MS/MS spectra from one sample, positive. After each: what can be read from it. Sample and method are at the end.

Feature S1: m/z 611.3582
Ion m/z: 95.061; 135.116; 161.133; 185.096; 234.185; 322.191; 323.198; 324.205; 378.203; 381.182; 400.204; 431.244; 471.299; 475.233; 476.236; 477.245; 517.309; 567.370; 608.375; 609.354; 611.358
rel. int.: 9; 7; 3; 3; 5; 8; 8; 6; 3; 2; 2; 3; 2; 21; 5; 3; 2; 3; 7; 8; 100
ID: Mass differences fit CO2 to 567.370. By mass alone: 161.133 C12H17+, 95.061 C5H7N2+. No confident formula. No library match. Eluted at 625 s.

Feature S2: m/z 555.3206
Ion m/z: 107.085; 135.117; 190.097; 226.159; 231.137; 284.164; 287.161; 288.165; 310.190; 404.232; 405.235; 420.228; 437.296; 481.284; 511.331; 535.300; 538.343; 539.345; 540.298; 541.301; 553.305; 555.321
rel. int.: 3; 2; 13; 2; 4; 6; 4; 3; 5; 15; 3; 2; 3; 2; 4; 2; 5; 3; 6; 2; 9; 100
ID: Mass differences fit CO2 to 511.331. By mass alone: 107.085 C8H11+. No confident formula. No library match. Eluted at 630 s.

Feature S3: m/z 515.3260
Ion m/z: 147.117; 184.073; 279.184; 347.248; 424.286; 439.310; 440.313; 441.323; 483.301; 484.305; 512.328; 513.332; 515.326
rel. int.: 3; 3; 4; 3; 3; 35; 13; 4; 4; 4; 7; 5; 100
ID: Mass differences fit CH4O to 483.301. By mass alone: 147.117 C11H15+. Ranked ion formulas (unconfirmed): C33H43N2O3+ 0.39. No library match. Eluted at 620 s.

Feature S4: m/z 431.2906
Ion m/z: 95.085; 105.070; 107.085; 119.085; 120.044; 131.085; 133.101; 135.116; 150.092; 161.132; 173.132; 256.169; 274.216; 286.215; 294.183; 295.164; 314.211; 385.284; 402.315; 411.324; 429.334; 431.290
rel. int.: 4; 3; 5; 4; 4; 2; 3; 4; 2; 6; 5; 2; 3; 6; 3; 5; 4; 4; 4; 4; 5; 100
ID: Ion C25H39N2O4+, likely [M+H]+ of C25H38N2O4; structure open. Eluted at 634 s.
Annotated peaks: 431.290 C25H39N2O4+ (precursor) | 385.284 C24H37N2O2+ (loss of CH2O2) | 314.211 C20H28NO2+ | 295.164 C15H23N2O4+ | 294.183 C17H26O4+• | 286.215 C19H28NO+ | 274.216 C18H28NO+ | 256.169 C17H22NO+ | 173.132 C13H17+ | 161.132 C12H17+ | 150.092 C9H12NO+ | 133.101 C10H13+ | 131.085 C10H11+ | 120.044 C7H6NO+ | 119.085 C9H11+ | 107.085 C8H11+ | 105.070 C8H9+ | 95.085 C7H11+

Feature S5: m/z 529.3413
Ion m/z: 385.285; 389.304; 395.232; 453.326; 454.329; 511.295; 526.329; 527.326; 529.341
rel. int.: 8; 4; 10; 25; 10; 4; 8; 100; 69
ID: Ranked ion formulas (unconfirmed): C34H45N2O3+ 0.51. The first would be C34H44N2O3 as [M+H]+. Under C34H45N2O3+: main product ions: 453.326 C32H41N2+, 395.232 C24H31N2O3+, 385.285 C24H37N2O2+. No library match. Eluted at 625 s.

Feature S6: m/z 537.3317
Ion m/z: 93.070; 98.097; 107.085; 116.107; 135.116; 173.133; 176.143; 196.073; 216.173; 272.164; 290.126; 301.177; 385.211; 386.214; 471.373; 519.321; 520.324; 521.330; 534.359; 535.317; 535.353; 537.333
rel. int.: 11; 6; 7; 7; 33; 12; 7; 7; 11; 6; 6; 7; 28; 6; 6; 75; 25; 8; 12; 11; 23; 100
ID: Mass differences fit H2O to 519.321. Ranked ion formulas (unconfirmed): C32H45N2O5+ 0.75. Under C32H45N2O5+: assigned ions: 519.321 C32H43N2O4+, 385.211 C22H29N2O4+, 301.177 C14H25N2O5+, 272.164 C17H22NO2+, 176.143 C12H18N+, 173.133 C13H17+, 116.107 C6H14NO+, 107.085 C8H11+, 98.097 C6H12N+, 93.070 C7H9+. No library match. Eluted at 628 s.

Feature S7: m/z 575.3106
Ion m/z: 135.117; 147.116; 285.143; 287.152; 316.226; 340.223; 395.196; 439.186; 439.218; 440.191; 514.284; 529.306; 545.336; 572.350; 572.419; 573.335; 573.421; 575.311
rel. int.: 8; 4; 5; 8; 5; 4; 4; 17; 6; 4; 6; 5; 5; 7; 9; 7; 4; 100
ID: Tentative composition C34H43N2O6+. Eluted at 624 s.
Annotated peaks: 575.311 C34H43N2O6+ (precursor) | 529.306 C33H41N2O4+ (loss of CH2O2) | 514.284 C32H38N2O4+• | 439.186 C24H27N2O6+ | 395.196 C23H27N2O4+ | 340.223 C19H32O5+• | 316.226 C20H30NO2+ | 287.152 C17H21NO3+• | 285.143 C13H21N2O5+ | 147.116 C11H15+

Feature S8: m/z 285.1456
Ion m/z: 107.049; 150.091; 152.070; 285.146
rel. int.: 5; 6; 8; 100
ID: Ion C14H17N6O+, likely [M+H]+ of C14H16N6O; structure open. This scan alone may not settle the call. Eluted at 617 s.
Annotated peaks: 285.146 C14H17N6O+ (precursor) | 150.091 C9H12NO+ | 107.049 C7H7O+
Ranked candidates for C14H16N6O [M+H]+: Siguazodan, CN=C(NC#N)Nc1ccc(C2=NNC(=O)CC2C)cc1, p=0.17 | not listed, p=0.83

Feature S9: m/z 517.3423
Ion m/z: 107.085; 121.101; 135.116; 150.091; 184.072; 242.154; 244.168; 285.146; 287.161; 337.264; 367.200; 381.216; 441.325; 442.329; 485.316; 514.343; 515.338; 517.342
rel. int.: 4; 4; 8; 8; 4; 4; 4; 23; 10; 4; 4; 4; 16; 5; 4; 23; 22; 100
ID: Mass differences fit CH4O to 485.316. By mass alone: 107.085 C8H11+. No confident formula. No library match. Eluted at 614 s.

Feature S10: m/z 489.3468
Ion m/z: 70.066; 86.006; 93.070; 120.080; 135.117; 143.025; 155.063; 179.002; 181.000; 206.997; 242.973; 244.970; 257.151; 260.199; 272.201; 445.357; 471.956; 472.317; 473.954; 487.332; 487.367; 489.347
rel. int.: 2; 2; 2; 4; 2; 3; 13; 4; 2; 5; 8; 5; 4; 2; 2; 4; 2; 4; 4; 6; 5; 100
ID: Mass differences fit CO2 to 445.357. By mass alone: 120.080 C8H10N+, 93.070 C7H9+. Ranked ion formulas (unconfirmed): C24H49N4O4S+ 0.10. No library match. Eluted at 635 s.

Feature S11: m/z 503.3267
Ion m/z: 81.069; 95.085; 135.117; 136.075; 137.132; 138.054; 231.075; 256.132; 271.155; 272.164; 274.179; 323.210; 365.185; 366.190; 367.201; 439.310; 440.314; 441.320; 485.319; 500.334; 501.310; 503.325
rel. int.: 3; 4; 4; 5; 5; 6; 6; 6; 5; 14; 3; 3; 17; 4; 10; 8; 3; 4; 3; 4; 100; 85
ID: Ranked ion formulas (unconfirmed): C32H43N2O3+ 0.68. The first would be C32H42N2O3 as [M+H]+. Under C32H43N2O3+: main product ions: 439.310 C31H39N2+, 367.201 C22H27N2O3+, 365.185 C22H25N2O3+, 272.164 C17H22NO2+, 256.132 C16H18NO2+, 231.075 C12H11N2O3+, 138.054 C7H8NO2+, 137.132 C10H17+, 136.075 C8H10NO+, 95.085 C7H11+. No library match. Eluted at 616 s.

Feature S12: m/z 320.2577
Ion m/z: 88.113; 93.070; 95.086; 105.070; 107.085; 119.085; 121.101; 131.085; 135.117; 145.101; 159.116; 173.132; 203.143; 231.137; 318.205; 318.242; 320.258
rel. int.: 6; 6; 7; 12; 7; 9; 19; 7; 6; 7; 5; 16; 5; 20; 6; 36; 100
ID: The ion is C20H34NO2+. Class: Prenol lipids. Eluted at 633 s.
Annotated peaks: 320.258 C20H34NO2+ (precursor) | 203.143 C14H19O+ | 173.132 C13H17+ | 159.116 C12H15+ | 145.101 C11H13+ | 131.085 C10H11+ | 119.085 C9H11+ | 107.085 C8H11+ | 105.070 C8H9+ | 95.086 C7H11+ | 93.070 C7H9+

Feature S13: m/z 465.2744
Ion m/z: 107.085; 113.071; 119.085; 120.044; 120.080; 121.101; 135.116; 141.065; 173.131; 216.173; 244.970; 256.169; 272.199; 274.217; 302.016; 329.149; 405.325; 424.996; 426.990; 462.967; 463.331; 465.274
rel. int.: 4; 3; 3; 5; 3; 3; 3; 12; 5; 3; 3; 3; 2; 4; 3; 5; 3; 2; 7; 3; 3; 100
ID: By mass alone: 141.065 C6H9N2O2+, 120.080 C8H10N+, 119.085 C9H11+, 113.071 C5H9N2O+, 107.085 C8H11+. No confident formula. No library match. Eluted at 628 s.

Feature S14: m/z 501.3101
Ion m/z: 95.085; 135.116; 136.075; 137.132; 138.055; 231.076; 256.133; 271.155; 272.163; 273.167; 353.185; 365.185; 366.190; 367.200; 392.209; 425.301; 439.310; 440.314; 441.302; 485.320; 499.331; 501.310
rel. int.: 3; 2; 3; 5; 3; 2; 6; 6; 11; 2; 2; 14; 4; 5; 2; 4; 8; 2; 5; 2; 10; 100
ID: By mass alone: 138.055 C7H8NO2+, 137.132 C10H17+, 95.085 C7H11+. No confident formula. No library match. Eluted at 618 s.

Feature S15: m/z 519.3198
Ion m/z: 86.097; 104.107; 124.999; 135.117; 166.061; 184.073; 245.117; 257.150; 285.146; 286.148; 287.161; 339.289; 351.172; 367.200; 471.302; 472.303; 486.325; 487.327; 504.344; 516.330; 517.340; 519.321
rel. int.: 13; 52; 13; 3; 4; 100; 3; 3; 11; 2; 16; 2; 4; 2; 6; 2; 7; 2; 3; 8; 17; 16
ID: By mass alone: 104.107 C5H14NO+, 86.097 C5H12N+. No confident formula. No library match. Eluted at 632 s.

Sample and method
Organism: Dysidea (sponge)
Setting: Solomon Islands
Extract: dichloromethane-methanol (1:1)
Method: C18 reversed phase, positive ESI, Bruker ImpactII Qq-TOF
Material: frozen sponge tissue
Dataset: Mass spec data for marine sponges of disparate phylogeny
